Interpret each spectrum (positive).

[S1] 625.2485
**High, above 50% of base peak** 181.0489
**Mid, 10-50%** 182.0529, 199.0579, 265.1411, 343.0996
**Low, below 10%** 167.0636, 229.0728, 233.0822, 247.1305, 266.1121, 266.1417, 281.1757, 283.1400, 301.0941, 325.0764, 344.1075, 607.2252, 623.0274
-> Best ion formula, uncertain: C30H41O14+. Confidence 0.78. It comes off at 3.3 min.
Candidates for C30H40O14 [M+H]+, with the chance of each: COc1cc(C(=O)OCC2OC(OC3CC4(C)COC(C)(C3)C4(O)C=CC(C)=CC(=O)O)C(O)C(O)C2O)cc(OC)c1O (0.29); O=C(O)c1cc2cc(c1)OCCOCCOCCOCCOc1cc(cc(C(=O)O)c1)OCCOCCOCCOCCO2 (0.06); other (0.65)
Fragment ions: 181.0489 C9H9O4+; 199.0579 C9H11O5+; 229.0728 C10H13O6+; 233.0822 C13H13O4+; 247.1305 C15H19O3+; 265.1411 C15H21O4+; 281.1757 C16H25O4+; 283.1400 C11H23O8+; 325.0764 C11H17O11+

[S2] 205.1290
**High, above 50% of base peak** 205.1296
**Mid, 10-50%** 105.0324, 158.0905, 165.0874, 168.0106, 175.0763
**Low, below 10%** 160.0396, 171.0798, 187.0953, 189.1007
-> Best ion formula, uncertain: C10H18N2NaO+. This scan alone may not settle the call. It comes off at 3.4 min.

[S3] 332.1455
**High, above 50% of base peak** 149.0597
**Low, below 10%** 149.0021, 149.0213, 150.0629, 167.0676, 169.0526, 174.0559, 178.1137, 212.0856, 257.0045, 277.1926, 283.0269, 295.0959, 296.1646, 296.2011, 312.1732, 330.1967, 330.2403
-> Best ion formula, uncertain: C18H22NO5+. This scan alone may not settle the call. Confidence 0.78. It comes off at 3.4 min.
Fragment ions: 149.0213 C8H5O3+; 149.0597 C9H9O2+; 174.0559 C10H8NO2+

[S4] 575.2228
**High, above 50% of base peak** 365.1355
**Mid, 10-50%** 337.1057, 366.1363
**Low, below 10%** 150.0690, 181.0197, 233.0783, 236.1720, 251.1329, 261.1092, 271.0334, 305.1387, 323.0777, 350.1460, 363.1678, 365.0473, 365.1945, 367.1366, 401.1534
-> Likely formula C31H36O9 ([M+Na]+, ion C31H36NaO9+). This scan alone may not settle the call. Confidence 0.74. It comes off at 3.4 min.

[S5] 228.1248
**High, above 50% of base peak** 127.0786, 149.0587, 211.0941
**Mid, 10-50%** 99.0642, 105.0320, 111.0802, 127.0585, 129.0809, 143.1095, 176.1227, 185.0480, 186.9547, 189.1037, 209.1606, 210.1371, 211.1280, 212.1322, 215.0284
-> Best ion formula, uncertain: C11H18NO4+. This scan alone may not settle the call. It comes off at 3.4 min.

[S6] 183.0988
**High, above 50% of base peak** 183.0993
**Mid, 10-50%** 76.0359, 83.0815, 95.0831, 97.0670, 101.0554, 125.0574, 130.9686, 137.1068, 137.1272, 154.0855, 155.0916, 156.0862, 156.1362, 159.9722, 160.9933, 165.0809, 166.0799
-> The ion is C6H11N6O+. This scan alone may not settle the call. It comes off at 3.4 min.

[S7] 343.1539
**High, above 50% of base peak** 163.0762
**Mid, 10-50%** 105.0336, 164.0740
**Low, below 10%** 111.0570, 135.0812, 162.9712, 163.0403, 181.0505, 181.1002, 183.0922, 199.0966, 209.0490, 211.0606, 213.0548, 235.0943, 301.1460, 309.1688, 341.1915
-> Likely Di(propylene glycol) dibenzoate, CC(COCC(C)OC(=O)c1ccccc1)OC(=O)c1ccccc1 (C20H22O5, [M+H]+). This scan alone may not settle the call. Confidence 0.72. It comes off at 3.4 min.
Candidates for C20H22O5 [M+H]+, with the chance of each: Di(propylene glycol) dibenzoate, CC(COCC(C)OC(=O)c1ccccc1)OC(=O)c1ccccc1 (0.72); 2-(2-benzoyloxypropoxy)propyl benzoate, CC(COC(=O)c1ccccc1)OCC(C)OC(=O)c1ccccc1 (0.04); other (0.24)
Fragment ions: 105.0336 C7H5O+ benzoyl; 135.0812 C9H11O+; 163.0403 C9H7O3+; 163.0762 C10H11O2+ (piece *CC(C)OC(=O)c1ccccc1); 181.0505 C9H9O4+

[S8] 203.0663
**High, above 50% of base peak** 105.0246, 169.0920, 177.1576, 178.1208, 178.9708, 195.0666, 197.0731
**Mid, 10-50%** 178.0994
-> Best ion formula, uncertain: C10H12NaO3+. Another ion of the same compound would help confirm this. It comes off at 3.4 min.

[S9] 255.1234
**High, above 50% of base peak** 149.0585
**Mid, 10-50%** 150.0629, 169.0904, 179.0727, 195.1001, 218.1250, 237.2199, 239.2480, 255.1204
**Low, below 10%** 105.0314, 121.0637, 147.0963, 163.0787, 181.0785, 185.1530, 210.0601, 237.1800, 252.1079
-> Best ion formula, uncertain: C13H19O5+. This scan alone may not settle the call. Confidence 0.70. It comes off at 3.4 min.
Candidates for C13H18O5 [M+H]+, with the chance of each: 2-[2-(2-hydroxyethoxy)ethoxy]ethyl benzoate, O=C(OCCOCCOCCO)c1ccccc1 (0.49); other (0.51)
Fragment ions: 121.0637 C8H9O+; 149.0585 C9H9O2+; 195.1001 C11H15O3+ loss of C2H4O2; 255.1204 C13H19O5+ precursor

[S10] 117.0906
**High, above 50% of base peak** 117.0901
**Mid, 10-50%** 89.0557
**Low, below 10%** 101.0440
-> The ion is C6H13O2+. This scan alone may not settle the call. It comes off at 3.5 min.

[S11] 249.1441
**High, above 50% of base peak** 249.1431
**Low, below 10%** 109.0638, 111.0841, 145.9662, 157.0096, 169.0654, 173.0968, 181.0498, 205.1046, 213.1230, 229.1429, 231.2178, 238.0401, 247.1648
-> Best ion formula, uncertain: C13H22NaO3+. Another ion of the same compound would help confirm this. It comes off at 3.5 min.

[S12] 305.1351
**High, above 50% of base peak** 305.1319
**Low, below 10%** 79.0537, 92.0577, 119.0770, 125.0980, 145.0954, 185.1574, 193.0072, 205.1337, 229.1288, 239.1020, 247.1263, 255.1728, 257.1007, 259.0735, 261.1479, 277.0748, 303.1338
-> Losses from the precursor: CO2 to 261.1479. By mass alone: 145.0954 C6H13N2O2+. No confident formula. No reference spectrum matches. It comes off at 3.5 min.

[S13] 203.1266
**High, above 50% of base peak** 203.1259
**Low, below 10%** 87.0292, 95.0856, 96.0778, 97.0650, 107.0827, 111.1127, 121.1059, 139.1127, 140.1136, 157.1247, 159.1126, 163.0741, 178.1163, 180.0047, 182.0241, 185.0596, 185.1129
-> Likely formula C10H18O4 ([M+H]+, ion C10H19O4+). It comes off at 3.5 min.

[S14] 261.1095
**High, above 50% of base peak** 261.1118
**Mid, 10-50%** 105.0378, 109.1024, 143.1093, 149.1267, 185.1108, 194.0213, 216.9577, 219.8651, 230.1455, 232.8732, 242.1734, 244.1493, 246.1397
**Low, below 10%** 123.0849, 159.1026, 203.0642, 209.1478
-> The ion is C13H18NaO4+. Another ion of the same compound would help confirm this. Much of the strong signal is not assigned to this ion. It comes off at 3.5 min.

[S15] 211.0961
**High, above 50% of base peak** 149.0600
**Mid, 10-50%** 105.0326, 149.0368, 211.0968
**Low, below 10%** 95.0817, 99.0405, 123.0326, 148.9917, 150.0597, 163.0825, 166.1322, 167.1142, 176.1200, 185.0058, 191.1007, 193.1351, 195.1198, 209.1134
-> Likely 2-(2-Hydroxyethoxy)ethyl benzoate, O=C(OCCOCCO)c1ccccc1 (C11H14O4, [M+H]+). Likely class: Benzene and substituted derivatives. This scan alone may not settle the call. Confidence 0.77. It comes off at 3.5 min.
Candidates for C11H14O4 [M+H]+, with the chance of each: 2-(2-Hydroxyethoxy)ethyl benzoate, O=C(OCCOCCO)c1ccccc1 (0.77); other (0.23)
Fragment ions: 105.0326 C7H5O+ benzoyl; 149.0600 C9H9O2+ (piece *CCOC(=O)c1ccccc1); 211.0968 C11H15O4+ precursor

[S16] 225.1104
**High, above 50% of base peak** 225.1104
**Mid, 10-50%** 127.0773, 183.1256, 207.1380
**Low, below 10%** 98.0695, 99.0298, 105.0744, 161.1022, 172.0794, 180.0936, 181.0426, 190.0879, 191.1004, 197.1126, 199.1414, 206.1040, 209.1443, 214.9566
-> Best ion formula, uncertain: C12H17O4+. This scan alone may not settle the call. It comes off at 3.5 min.

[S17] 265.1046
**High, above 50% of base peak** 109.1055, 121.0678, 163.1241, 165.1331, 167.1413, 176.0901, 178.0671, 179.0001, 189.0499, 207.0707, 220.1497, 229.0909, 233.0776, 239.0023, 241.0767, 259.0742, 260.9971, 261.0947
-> Best ion formula, uncertain: C12H18NaO5+. Another ion of the same compound would help confirm this. Much of the strong signal is not assigned to this ion. It comes off at 3.5 min.

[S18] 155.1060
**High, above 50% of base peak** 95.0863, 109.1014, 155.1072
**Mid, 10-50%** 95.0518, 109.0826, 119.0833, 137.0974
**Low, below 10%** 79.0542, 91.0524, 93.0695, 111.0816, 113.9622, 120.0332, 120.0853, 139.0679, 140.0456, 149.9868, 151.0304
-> Likely formula C9H14O2 ([M+H]+, ion C9H15O2+). This scan alone may not settle the call. Confidence 0.86. It comes off at 3.5 min.
Candidates for C9H14O2 [M+H]+, with the chance of each: 5-pent-1-enyloxolan-2-one, CCCC=CC1CCC(=O)O1 (0.13); 5-(3-methylbut-1-enyl)oxolan-2-one, CC(C)C=CC1CCC(=O)O1 (0.04); other (0.83)
Fragment ions: 79.0542 C6H7+ loss of C3H8O2; 91.0524 C7H7+ loss of C2H8O2; 93.0695 C7H9+ loss of C2H6O2; 95.0863 C7H11+ loss of C2H4O2; 109.1014 C8H13+ loss of CH2O2; 111.0816 C7H11O+ loss of C2H4O; 137.0974 C9H13O+ loss of H2O; 155.1072 C9H15O2+ precursor

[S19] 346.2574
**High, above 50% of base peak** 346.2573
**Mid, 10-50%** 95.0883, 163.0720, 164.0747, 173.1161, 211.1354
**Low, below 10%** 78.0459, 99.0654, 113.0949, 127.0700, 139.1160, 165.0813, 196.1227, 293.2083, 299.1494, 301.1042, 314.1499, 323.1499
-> No confident formula. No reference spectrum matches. It comes off at 3.6 min.

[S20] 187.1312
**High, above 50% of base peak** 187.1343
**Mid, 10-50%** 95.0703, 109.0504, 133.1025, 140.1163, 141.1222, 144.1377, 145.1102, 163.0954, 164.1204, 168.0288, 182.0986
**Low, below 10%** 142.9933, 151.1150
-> Best ion formula, uncertain: C10H19O3+. This scan alone may not settle the call. It comes off at 3.6 min.

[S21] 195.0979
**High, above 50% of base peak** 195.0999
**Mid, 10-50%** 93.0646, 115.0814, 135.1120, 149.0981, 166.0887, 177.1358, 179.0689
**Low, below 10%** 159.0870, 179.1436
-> Best ion formula, uncertain: C9H16NaO3+. Another ion of the same compound would help confirm this. It comes off at 3.6 min.

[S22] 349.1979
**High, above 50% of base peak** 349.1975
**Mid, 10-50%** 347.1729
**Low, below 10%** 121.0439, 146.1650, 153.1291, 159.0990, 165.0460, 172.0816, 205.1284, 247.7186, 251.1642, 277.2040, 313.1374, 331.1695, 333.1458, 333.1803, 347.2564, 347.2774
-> By mass alone: 153.1291 C10H17O+, 146.1650 C7H20N3+. No confident formula. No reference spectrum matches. It comes off at 3.6 min.

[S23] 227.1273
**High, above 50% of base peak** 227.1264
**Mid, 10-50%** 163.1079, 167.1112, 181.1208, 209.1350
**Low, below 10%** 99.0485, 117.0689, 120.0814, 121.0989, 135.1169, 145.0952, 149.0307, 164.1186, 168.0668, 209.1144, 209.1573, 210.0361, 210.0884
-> Losses from the precursor: CH2O2 to 181.1208. No confident formula. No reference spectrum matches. It comes off at 3.7 min.

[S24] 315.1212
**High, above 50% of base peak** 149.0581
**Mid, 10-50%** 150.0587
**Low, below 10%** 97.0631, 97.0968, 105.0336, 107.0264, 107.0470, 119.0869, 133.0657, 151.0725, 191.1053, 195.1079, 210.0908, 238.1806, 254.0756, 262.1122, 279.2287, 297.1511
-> Likely Diethylene glycol dibenzoate, O=C(OCCOCCOC(=O)c1ccccc1)c1ccccc1 (C18H18O5, [M+H]+). This scan alone may not settle the call. Confidence 0.84. It comes off at 3.7 min.
Candidates for C18H18O5 [M+H]+, with the chance of each: Diethylene glycol dibenzoate, O=C(OCCOCCOC(=O)c1ccccc1)c1ccccc1 (0.84); other (0.16)
Fragment ions: 105.0336 C7H5O+ benzoyl; 133.0657 C9H9O+; 149.0581 C9H9O2+ (piece *CCOC(=O)c1ccccc1)

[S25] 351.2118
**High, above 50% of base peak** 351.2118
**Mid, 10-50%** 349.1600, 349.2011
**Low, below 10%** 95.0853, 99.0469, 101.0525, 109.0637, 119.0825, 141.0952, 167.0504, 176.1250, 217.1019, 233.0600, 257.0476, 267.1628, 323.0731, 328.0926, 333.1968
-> Best ion formula, uncertain: C18H32NaO5+. This scan alone may not settle the call. It comes off at 3.7 min.

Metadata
Source given for the study: environmental samples
Mass spectrometer: maXis
Run details: material: soil swab near human cadaver; method: reverse phase C18, positive ESI, maXis II; setting: temperate forest facility; treatment: cadaver decomposition
Data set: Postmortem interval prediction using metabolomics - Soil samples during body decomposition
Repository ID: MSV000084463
